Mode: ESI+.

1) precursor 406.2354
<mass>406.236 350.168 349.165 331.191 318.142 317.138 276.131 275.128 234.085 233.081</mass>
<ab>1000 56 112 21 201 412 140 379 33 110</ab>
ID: Tentatively guineensine, CC(C)CNC(=O)C=CC=CCCCCCCC=Cc1ccc2c(c1)OCO2 or a related isomer (C24H33NO3, [M+Na]+). This ion alone may not settle the call. Confidence 0.64. RT = 14.7 min

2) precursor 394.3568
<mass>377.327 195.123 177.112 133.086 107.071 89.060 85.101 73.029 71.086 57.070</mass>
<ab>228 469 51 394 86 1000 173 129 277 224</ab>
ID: Low-mass fragments fit 133.086 C6H13O3+, 89.060 C4H9O2+, 71.086 C5H11+. Often a marker: 133.086 (polyethylene glycol unit), 89.060 (polyethylene glycol unit); isomers are possible. No confident formula. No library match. RT = 14.7 min

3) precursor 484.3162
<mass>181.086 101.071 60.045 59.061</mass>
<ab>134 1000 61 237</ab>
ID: Low-mass fragments fit 101.071 C4H9N2O+, 60.045 C2H6NO+, 59.061 C2H7N2+. Ranked ion formulas (unconfirmed): C28H42N3O4+ (score 0.15, explains 94%). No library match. RT = 14.7 min

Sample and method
Acquired on: Q-Exactive plus
Study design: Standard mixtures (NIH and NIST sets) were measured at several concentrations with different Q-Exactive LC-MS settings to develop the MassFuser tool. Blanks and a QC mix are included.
Method: MS1 resolution 17K, TOP4
Material: NIH standard mixture
Dose: concentration level 1
Run type: standard
Data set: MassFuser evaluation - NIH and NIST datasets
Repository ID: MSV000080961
